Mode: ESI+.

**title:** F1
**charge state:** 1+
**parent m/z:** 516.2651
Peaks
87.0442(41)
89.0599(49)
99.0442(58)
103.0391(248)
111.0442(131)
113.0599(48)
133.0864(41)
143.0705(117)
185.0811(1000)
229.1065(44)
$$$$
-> Ranked ion formulas (unconfirmed): C21H42NO13+ 0.74. Top candidate: [M+NH4]+ of C21H38O13. Assuming C21H42NO13+: main product ions: 229.1065 C11H17O5+, 185.0811 C9H13O4+, 143.0705 C7H11O3+, 133.0864 C6H13O3+, 113.0599 C6H9O2+, 111.0442 C6H7O2+, 103.0391 C4H7O3+, 99.0442 C5H7O2+, 89.0599 C4H9O2+, 87.0442 C4H7O2+. RT 257 s.

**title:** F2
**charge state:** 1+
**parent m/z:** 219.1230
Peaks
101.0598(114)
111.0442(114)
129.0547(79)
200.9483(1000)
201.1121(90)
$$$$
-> Ion C10H19O5+, likely [M+H]+ of C10H18O5; structure open. Some main peaks are unassigned, so the spectrum may be mixed. RT 265 s.

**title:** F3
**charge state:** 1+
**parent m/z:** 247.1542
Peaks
89.0599(600) (C4H9O2+)
99.0442(47) (C5H7O2+)
133.0861(579) (C6H13O3+)
141.0912(1000) (C8H13O2+)
202.1228(218)
230.1178(101)
$$$$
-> Ion formula probably C12H23O5+. RT 258 s.
Possible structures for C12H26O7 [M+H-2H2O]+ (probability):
  0.24 Hexaethylene glycol, OCCOCCOCCOCCOCCOCCO
  0.76 something else

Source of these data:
Source given for the study: Ocean Environmental Samples
Acquired on: Q Exactive
Method: Q Exactive
Data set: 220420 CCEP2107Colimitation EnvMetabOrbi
